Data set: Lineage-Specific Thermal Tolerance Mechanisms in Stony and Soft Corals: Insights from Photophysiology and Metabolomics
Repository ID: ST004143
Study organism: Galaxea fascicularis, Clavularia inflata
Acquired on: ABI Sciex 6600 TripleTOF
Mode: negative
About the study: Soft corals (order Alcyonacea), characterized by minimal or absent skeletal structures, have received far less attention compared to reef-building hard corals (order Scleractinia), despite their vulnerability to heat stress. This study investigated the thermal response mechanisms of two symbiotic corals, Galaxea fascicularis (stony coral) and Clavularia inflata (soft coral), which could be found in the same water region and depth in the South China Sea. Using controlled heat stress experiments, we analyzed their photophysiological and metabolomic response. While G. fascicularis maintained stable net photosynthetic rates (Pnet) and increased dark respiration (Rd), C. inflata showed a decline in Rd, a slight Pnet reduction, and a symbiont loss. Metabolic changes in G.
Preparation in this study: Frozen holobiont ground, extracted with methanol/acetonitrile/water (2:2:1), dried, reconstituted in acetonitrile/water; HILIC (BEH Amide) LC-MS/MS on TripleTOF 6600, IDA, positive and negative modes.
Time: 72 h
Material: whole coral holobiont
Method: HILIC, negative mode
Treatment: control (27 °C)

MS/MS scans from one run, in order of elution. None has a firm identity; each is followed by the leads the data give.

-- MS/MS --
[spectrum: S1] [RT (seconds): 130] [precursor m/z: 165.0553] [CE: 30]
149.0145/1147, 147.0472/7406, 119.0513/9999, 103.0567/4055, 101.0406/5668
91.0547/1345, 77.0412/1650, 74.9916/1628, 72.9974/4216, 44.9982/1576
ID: Best ion formula, uncertain: C9H9O3-. This ion alone may not settle the call.

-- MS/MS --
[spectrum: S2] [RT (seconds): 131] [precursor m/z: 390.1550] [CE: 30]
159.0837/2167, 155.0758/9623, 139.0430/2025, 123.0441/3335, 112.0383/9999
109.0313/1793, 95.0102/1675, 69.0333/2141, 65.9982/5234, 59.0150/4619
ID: Best ion formula, uncertain: C20H24NO7-.

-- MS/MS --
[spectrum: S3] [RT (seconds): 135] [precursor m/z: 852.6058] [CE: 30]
852.6102/973 <precursor>, 778.5746/9999 <C45H81NO7P->
ID: Probably PC O-38:5, C46H84NO7P, as [M+CH3COO]-.

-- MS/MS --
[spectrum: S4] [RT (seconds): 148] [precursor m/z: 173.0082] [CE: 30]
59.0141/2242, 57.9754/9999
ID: Composition C6H5O6-; not identified further. A better scan would help confirm this. Some main peaks are unassigned, so the spectrum may be mixed.

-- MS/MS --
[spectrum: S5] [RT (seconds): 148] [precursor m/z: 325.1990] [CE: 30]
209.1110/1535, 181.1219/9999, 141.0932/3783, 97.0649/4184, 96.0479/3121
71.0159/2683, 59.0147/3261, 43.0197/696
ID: Best ion formula, uncertain: C18H29O5-. A better scan would help confirm this.

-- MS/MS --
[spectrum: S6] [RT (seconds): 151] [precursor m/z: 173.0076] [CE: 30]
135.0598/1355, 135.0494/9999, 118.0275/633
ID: Composition C6H5O6-; not identified further. A better scan would help confirm this. Some main peaks are unassigned, so the spectrum may be mixed.

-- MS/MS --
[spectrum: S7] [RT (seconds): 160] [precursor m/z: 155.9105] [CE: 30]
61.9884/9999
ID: Reads as inorganic or metal-containing ion. A better scan would help confirm this.

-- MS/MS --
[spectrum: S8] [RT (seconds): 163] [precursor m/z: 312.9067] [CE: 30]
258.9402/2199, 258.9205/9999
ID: Reads as inorganic or metal-containing ion. A better scan would help confirm this.

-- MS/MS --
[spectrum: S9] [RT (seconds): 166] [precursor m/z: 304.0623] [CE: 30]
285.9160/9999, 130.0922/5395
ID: Reads as inorganic or metal-containing ion. A better scan would help confirm this.

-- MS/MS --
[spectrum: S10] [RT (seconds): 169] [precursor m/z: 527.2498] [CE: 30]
527.2531/9999 <precursor>, 525.5675/58, 225.0035/79 <C9H5O7->
ID: Probably SQMG 14:0, C23H44O11S, as [M-H]-. A better scan would help confirm this.

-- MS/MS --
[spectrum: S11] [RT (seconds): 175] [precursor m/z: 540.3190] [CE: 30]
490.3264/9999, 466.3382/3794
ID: Best ion formula, uncertain: C26H52ClNO6P-. This ion alone may not settle the call.

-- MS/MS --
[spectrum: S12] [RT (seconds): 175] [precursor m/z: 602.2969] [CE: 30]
566.2914/530, 552.3063/9999, 550.3665/1097, 327.2290/9726 <C15H36O5P->, 283.2390/2585
ID: A weak lead: LPC 22:6, C30H50NO7P, [M+Cl]-.

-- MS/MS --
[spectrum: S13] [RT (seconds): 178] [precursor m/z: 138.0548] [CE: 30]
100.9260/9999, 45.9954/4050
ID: Composition C7H8NO2-; not identified further. A better scan would help confirm this. Some main peaks are unassigned, so the spectrum may be mixed.

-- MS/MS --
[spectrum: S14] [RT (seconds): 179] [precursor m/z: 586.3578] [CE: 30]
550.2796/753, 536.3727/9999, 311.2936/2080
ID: Best ion formula, uncertain: C28H58ClNO7P-.

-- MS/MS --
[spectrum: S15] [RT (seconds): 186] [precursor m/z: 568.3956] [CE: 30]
494.3613/9999 <C25H53NO6P->
ID: Ion C28H59NO8P-, likely [M+CH3COO]- of C26H56NO6P; structure open. Likely class: Glycerophospholipids.

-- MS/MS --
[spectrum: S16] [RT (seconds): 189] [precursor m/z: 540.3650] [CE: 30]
466.3301/9999 <C23H49NO6P->
ID: Best ion formula, uncertain: C26H55NO8P-. Likely class: Glycerophospholipids.

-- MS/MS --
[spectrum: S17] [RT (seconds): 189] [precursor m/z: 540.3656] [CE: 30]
466.3302/9999 <C23H49NO6P->
ID: A weak lead: LPC O-16:0, C24H52NO6P, [M+CH3COO]-.

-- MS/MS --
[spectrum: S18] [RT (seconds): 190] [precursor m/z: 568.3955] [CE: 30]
494.3601/9999 <C25H53NO6P->
ID: Ion C28H59NO8P-, likely [M+CH3COO]- of C26H56NO6P; structure open. Likely class: Glycerophospholipids.

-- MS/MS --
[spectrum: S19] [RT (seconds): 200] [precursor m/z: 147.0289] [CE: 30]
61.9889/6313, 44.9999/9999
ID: Best ion formula, uncertain: C5H7O5-. A better scan would help confirm this. Some main peaks are unassigned, so the spectrum may be mixed.

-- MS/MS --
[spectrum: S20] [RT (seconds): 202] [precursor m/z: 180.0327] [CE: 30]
79.9570/9999, 61.9907/852, 57.9752/549 <CNS->
ID: [M-H]- of C5H11NO4S; a weak lead is Acamprosate, CC(=O)NCCCS(=O)(=O)O or something close to it.
Candidates for C5H11NO4S [M-H]-, with the chance of each: Acamprosate, CC(=O)NCCCS(=O)(=O)O 49%; 2-(propanoylamino)ethanesulfonic acid, CCC(=O)NCCS(=O)(=O)O 11%; not listed 40%

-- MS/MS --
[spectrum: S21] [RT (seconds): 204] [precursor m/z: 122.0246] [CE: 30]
78.0347/9999 <C5H4N->
ID: [M-H]- of C6H5NO2; best candidate, uncertain: nicotinic acid, O=C(O)c1cccnc1.
Candidates for C6H5NO2 [M-H]-, with the chance of each: nicotinic acid, O=C(O)c1cccnc1 52%; Isonicotinic acid, O=C(O)c1ccncc1 16%; 5-cyanopent-2-ynoic acid, N#CCCC#CC(=O)O 5%; not listed 27%

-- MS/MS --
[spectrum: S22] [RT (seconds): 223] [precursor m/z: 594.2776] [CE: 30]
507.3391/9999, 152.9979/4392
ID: Composition C28H46NNaO9P-; not identified further. This ion alone may not settle the call.

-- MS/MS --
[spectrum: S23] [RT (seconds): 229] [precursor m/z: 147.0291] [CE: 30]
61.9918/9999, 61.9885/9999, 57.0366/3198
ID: Best ion formula, uncertain: C5H7O5-. Some main peaks are unassigned, so the spectrum may be mixed.

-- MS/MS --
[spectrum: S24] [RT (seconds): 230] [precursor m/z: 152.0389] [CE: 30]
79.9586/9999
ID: Best ion formula, uncertain: C5H4N5O-. What was isolated is the M+2 isotope of that ion.

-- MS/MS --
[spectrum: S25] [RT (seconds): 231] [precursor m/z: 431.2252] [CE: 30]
387.2210/1681, 228.0991/9999 <C9H14N3O4->, 186.1344/4663, 114.0562/5703 <C5H8NO2->, 87.0520/1594
ID: Ion C22H31N4O5-, likely [M-H]- of C22H32N4O5; structure open. Likely class: Polypeptides. A better scan would help confirm this.
Candidates for C22H32N4O5 [M-H]-, with the chance of each: CC(N)C(=O)NC(C(=O)NC(Cc1ccccc1)C(=O)N1CCCC1C(=O)O)C(C)C (in silico) 6%; CC(N)C(=O)NC(Cc1ccccc1)C(=O)NC(C(=O)N1CCCC1C(=O)O)C(C)C (in silico) 6%; not listed 88%

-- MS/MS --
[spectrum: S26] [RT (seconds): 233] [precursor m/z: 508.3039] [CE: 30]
421.2692/9999 <C21H42O6P->, 78.9589/886 <O3P->
ID: Probably LPS O-18:1, C24H48NO8P, as [M-H]-.

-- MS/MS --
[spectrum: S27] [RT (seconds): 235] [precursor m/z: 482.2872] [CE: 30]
482.2940/1213 <precursor>, 395.2576/9999 <C19H40O6P->, 78.9603/737
ID: Best ion formula, uncertain: C22H45NO8P-. A better scan would help confirm this.

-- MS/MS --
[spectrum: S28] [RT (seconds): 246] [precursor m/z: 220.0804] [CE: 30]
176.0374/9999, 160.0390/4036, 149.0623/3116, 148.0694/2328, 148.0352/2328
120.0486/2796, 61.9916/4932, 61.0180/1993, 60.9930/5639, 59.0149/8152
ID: Composition C8H14NO6-; not identified further. A better scan would help confirm this.

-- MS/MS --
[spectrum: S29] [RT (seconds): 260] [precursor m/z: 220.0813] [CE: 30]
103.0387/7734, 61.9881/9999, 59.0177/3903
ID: Composition C8H14NO6-; not identified further. A better scan would help confirm this.

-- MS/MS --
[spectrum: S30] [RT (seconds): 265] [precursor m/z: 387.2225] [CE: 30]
343.1945/9999, 299.2117/8168, 242.1873/5248 <C12H24N3O2->, 87.0558/756 <C3H7N2O->, 74.0243/929 <C2H4NO2->
73.0425/692, 59.0189/829, 59.0139/622 <C2H3O2->
ID: Ion C17H31N4O6-, likely [M-H]- of C17H32N4O6; structure open. A better scan would help confirm this.

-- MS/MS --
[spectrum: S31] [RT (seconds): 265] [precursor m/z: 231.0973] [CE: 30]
171.1360/1301, 145.0644/2995, 127.0887/2242 <C6H11N2O->, 125.0696/2225, 101.0720/9999 <C4H9N2O->
87.0100/1391, 74.0257/1284 <C2H4NO2->
ID: Best ion formula, uncertain: C9H15N2O5-. Likely class: Carboxylic acids and derivatives.

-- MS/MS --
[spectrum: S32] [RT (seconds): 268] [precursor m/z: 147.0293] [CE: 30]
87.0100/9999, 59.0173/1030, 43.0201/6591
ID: Best ion formula, uncertain: C5H7O5-. This ion alone may not settle the call.

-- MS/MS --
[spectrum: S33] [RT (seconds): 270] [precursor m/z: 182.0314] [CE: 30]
139.0244/1672, 69.0112/2357, 41.9987/9999 <CNO->
ID: Ion C5H4N5O3-, likely [M-H]- of C5H5N5O3; structure open.
Candidates for C5H5N5O3 [M-H]-, with the chance of each: Spiroiminodihydantoin, NC1=NC2(NC(=O)NC2=O)C(=O)N1 23%; 5-amino-3,7-dihydropurine-2,6,8-trione, NC12NC(=O)N=C1NC(=O)NC2=O 12%; 2-amino-4-hydroxy-1,9-dihydropurine-6,8-dione, NC1=NC2(O)NC(=O)N=C2C(=O)N1 5%; not listed 60%

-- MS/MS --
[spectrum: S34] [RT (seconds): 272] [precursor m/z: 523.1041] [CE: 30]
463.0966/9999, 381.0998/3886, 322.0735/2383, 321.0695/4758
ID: Best ion formula, uncertain: C23H23O14-. A better scan would help confirm this.
